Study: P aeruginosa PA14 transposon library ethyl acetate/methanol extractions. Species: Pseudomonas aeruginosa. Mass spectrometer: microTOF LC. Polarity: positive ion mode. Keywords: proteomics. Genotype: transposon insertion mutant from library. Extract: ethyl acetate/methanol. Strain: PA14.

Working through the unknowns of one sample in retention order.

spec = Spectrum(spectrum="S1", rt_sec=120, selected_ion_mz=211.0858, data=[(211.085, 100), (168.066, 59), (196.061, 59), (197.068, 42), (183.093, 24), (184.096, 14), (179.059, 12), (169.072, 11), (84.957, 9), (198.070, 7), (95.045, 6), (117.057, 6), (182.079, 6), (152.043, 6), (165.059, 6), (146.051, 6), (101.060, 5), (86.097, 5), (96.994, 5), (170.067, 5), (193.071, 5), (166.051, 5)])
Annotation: Tentative composition C13H11N2O+. This scan alone may not settle the call. Some main peaks are unassigned, so the spectrum may be mixed.

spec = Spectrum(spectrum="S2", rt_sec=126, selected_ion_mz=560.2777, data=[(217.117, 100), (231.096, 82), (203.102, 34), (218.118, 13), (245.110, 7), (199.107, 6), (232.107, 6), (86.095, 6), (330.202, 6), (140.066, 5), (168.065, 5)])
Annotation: Tentative composition C27H38N5O8+. This scan alone may not settle the call.
Candidates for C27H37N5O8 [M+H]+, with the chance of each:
CC(N)C(=O)N1CCCC1C(=O)NC(Cc1ccccc1)C(=O)N1CCCC1C(=O)NC(CCC(=O)O)C(=O)O (0.47)
other (0.53)
Fragment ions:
m/z 86.095 C5H12N+
m/z 168.065 C8H10NO3+
m/z 199.107 C9H15N2O3+
m/z 203.102 C8H15N2O4+
m/z 232.107 C12H14N3O2+

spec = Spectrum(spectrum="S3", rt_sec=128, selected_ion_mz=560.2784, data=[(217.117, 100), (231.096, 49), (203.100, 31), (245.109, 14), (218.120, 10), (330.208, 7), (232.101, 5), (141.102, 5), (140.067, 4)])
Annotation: Tentative composition C27H38N5O8+. This scan alone may not settle the call.
Candidates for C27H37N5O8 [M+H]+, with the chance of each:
CC(N)C(=O)N1CCCC1C(=O)NC(Cc1ccccc1)C(=O)N1CCCC1C(=O)NC(CCC(=O)O)C(=O)O (0.40)
other (0.60)
Fragment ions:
m/z 141.102 C7H13N2O+
m/z 330.208 C20H28NO3+

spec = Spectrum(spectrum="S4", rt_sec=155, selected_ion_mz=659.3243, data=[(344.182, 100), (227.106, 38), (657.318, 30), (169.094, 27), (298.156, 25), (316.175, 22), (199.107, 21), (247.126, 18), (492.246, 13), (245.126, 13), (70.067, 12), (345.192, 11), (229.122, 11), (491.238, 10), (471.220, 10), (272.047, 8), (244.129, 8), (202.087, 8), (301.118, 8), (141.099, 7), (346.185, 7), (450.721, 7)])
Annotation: Tentative composition C28H47N6O12+.
Candidates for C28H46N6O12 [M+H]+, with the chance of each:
CC(C)C(NC(=O)C(CCC(=O)O)NC(=O)C1CCCN1C(=O)C(NC(=O)C(NC(=O)C(N)CC(=O)O)C(C)C)C(C)O)C(=O)O (in silico) (0.11)
other (0.89)
Fragment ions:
m/z 70.067 C4H8N+
m/z 199.107 C9H15N2O3+
m/z 202.087 C12H12NO2+
m/z 244.129 C10H18N3O4+
m/z 247.126 C10H19N2O5+

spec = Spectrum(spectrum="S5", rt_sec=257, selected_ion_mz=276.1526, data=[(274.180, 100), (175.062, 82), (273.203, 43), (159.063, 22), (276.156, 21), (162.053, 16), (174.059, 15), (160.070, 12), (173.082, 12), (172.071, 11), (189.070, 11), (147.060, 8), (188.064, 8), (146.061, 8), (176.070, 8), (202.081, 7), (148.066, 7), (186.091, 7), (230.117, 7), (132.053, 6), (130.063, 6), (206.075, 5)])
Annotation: Probably not a sample metabolite as such: calcium adduct ion, CaC14H24N2O+.

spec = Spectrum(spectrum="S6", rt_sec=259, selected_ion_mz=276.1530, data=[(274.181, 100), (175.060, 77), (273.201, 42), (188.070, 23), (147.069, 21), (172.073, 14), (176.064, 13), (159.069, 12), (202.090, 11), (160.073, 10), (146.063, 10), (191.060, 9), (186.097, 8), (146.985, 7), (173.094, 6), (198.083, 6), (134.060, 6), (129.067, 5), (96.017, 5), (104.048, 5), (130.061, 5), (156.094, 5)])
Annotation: Probably not a sample metabolite as such: calcium adduct ion, CaC14H24N2O+.

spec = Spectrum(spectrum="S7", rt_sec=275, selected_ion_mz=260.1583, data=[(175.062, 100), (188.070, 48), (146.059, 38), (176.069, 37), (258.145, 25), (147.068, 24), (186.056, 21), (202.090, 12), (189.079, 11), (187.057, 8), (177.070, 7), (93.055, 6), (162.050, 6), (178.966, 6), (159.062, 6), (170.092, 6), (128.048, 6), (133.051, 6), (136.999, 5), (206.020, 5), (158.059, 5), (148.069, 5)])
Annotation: Probably not a sample metabolite as such: calcium adduct ion, CaC14H24N2+.

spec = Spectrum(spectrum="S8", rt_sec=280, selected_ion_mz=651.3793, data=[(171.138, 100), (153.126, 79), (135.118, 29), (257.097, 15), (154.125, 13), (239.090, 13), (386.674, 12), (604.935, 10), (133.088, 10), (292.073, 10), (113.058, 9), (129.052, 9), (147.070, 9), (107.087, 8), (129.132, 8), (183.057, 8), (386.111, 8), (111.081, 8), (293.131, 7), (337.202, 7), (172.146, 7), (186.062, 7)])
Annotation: Tentative composition C35H55O11+. This scan alone may not settle the call.
Fragment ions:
m/z 107.087 C8H11+
m/z 111.081 C7H11O+
m/z 133.088 C6H13O3+
m/z 135.118 C10H15+
m/z 153.126 C10H17O+
m/z 171.138 C10H19O2+
m/z 239.090 C12H15O5+
m/z 257.097 C19H13O+
m/z 293.131 C23H17+
m/z 337.202 C19H29O5+

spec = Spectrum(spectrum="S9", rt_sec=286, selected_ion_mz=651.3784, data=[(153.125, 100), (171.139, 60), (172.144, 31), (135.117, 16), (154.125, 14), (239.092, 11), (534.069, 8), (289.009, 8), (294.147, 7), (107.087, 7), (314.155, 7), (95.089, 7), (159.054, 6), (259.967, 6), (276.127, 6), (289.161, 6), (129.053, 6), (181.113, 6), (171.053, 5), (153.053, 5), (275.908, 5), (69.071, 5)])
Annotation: Tentative composition C35H55O11+.
Fragment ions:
m/z 69.071 C5H9+
m/z 107.087 C8H11+
m/z 135.117 C10H15+
m/z 153.053 C8H9O3+
m/z 171.139 C10H19O2+
m/z 239.092 C12H15O5+
m/z 289.161 C21H21O+

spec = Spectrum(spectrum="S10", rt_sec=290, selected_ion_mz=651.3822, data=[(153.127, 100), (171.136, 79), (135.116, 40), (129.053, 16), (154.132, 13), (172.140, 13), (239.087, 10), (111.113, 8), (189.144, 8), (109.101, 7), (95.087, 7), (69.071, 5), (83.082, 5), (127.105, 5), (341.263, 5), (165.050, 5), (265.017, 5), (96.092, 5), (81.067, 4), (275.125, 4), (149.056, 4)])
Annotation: Tentative composition C35H55O11+. This scan alone may not settle the call.
Fragment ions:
m/z 69.071 C5H9+
m/z 95.087 C7H11+
m/z 109.101 C8H13+
m/z 135.116 C10H15+
m/z 153.127 C10H17O+
m/z 171.136 C10H19O2+
m/z 239.087 C19H11+
m/z 265.017 C8H9O10+
m/z 275.125 C16H19O4+

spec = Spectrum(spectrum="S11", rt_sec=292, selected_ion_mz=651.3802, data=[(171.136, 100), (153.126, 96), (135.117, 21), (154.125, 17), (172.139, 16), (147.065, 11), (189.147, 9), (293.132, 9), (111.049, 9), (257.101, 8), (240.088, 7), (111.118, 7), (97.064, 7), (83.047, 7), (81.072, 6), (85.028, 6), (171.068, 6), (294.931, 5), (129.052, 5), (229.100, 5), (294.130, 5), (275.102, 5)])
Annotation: Tentative composition C35H55O11+. This scan alone may not settle the call.
Fragment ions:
m/z 85.028 C4H5O2+
m/z 97.064 C6H9O+
m/z 111.118 C8H15+
m/z 135.117 C10H15+
m/z 147.065 C6H11O4+
m/z 153.126 C10H17O+
m/z 171.136 C10H19O2+
m/z 189.147 C10H21O3+
m/z 229.100 C18H13+
m/z 257.101 C12H17O6+
m/z 293.132 C23H17+

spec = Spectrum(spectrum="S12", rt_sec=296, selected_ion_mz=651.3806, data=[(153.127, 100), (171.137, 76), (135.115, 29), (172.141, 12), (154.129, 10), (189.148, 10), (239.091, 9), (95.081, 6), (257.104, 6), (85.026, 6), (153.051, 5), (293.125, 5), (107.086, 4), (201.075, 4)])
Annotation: Tentative composition C35H55O11+. This scan alone may not settle the call.
Fragment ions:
m/z 107.086 C8H11+
m/z 135.115 C10H15+
m/z 153.127 C10H17O+
m/z 171.137 C10H19O2+
m/z 189.148 C10H21O3+
m/z 201.075 C9H13O5+
m/z 239.091 C12H15O5+
m/z 257.104 C12H17O6+
m/z 293.125 C12H21O8+

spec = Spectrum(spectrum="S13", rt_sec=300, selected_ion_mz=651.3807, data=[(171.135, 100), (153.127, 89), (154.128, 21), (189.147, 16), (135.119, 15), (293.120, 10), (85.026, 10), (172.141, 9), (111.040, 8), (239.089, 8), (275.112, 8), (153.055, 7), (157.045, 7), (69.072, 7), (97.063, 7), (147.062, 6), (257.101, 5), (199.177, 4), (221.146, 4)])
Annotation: Tentative composition C35H55O11+. This scan alone may not settle the call. Some main peaks are unassigned, so the spectrum may be mixed.

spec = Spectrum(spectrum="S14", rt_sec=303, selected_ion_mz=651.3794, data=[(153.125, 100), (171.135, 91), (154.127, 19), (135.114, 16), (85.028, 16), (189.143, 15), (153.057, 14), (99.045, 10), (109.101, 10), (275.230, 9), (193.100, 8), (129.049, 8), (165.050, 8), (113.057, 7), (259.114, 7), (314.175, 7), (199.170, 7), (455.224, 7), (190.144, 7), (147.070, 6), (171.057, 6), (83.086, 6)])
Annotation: Tentative composition C35H55O11+. This scan alone may not settle the call. Some main peaks are unassigned, so the spectrum may be mixed.

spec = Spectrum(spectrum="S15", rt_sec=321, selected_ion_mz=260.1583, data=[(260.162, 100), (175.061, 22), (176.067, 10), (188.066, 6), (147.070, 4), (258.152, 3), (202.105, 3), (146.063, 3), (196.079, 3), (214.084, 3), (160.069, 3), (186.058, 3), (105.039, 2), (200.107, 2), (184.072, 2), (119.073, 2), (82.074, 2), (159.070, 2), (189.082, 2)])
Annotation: Probably not a sample metabolite as such: calcium adduct ion, CaC14H24N2+.

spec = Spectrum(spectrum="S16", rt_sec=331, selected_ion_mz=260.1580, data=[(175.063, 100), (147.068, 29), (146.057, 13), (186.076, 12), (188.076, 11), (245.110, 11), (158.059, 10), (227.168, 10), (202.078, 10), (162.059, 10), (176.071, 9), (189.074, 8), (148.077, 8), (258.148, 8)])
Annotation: Probably not a sample metabolite as such: calcium adduct ion, CaC14H24N2+.

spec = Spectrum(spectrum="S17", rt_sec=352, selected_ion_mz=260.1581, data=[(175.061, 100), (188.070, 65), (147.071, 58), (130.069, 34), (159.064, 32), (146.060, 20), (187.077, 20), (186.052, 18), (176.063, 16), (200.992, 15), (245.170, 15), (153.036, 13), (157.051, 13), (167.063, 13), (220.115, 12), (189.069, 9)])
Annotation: Probably not a sample metabolite as such: calcium adduct ion, CaC14H24N2+.

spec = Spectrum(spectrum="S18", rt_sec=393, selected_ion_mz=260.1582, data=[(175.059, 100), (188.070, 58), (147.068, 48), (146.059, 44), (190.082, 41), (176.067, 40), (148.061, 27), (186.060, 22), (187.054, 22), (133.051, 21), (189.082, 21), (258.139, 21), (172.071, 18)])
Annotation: Probably not a sample metabolite as such: calcium adduct ion, CaC14H24N2+.

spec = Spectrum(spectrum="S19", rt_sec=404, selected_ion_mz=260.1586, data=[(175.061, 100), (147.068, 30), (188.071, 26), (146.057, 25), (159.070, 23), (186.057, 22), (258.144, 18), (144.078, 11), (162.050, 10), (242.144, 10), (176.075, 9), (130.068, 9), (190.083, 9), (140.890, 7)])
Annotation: Probably not a sample metabolite as such: calcium adduct ion, CaC14H24N2+.

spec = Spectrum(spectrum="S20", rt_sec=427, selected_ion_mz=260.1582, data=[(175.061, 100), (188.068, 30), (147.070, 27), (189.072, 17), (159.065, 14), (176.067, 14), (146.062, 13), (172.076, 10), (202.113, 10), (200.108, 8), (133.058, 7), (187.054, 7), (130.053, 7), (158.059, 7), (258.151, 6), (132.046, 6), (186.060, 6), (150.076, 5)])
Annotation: Probably not a sample metabolite as such: calcium adduct ion, CaC14H24N2+.

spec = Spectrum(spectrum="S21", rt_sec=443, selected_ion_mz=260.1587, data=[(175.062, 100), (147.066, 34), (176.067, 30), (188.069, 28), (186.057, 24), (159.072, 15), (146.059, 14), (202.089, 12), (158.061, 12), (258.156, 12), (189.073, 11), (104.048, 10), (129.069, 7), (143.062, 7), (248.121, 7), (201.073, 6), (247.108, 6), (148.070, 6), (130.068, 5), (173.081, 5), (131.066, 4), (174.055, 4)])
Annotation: Probably not a sample metabolite as such: calcium adduct ion, CaC14H24N2+.

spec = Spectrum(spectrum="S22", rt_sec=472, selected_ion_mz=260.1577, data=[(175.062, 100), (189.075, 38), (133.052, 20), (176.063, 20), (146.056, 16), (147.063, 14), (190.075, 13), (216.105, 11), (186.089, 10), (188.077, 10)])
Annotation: Probably not a sample metabolite as such: calcium adduct ion, CaC14H24N2+.

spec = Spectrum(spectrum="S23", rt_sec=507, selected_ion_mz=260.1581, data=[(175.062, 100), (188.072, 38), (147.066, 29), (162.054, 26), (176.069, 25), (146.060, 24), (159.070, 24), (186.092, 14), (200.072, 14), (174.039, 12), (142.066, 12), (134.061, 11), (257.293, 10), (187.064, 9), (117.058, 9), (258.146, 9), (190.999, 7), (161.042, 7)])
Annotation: Probably not a sample metabolite as such: calcium adduct ion, CaC14H24N2+.
